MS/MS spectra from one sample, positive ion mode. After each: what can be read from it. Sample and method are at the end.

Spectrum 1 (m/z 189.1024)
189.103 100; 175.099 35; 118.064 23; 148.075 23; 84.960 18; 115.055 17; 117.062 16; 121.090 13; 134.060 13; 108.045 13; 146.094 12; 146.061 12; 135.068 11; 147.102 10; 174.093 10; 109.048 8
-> Ion formula C11H13N2O+; adduct and structure open. Observed at 72 s.

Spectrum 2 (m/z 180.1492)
163.123 100 = C10H15N2+ (loss of NH3); 108.068 96 = C6H8N2+•; 121.077 73 = C7H9N2+ (loss of C3H9N); 107.060 35 = C6H7N2+ (loss of C4H11N); 133.075 29; 122.080 23; 97.967 22; 147.091 16; 91.055 14 = C7H7+ (loss of C3H11N3); 109.074 11; 80.050 10 = C5H6N+; 135.090 10; 113.965 9; 148.097 8; 93.045 7 = C5H5N2+ (loss of C5H13N); 136.935 6; 132.003 5; 118.923 5; 120.067 5
-> C10H18N3+; most likely C10H17N3 as [M+H]+. No structure assigned. Observed at 81 s.

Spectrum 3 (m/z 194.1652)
122.084 100 = C7H10N2+•; 177.138 67 = C11H17N2+ (loss of NH3); 121.076 38 = C7H9N2+ (loss of C4H11N); 135.092 35 = C8H11N2+ (loss of C3H9N); 135.044 17; 133.076 13; 107.050 12; 123.085 9; 139.087 8; 147.093 7; 136.103 6; 80.048 6; 148.099 4; 149.108 3; 178.142 3; 95.061 3; 109.077 3; 94.064 3; 131.002 3; 81.047 2
-> C11H20N3+; most likely C11H19N3 as [M+H]+. No structure assigned. Observed at 150 s.

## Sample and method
Source given for the study: food metagenome
Instrument: maXis
Preparation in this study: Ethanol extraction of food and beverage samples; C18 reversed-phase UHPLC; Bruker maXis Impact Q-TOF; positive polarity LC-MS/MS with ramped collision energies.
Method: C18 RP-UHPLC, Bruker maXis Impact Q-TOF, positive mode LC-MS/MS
Extract: ethanol
Material: food and beverage
Title: Global Foodomics dataset 3500
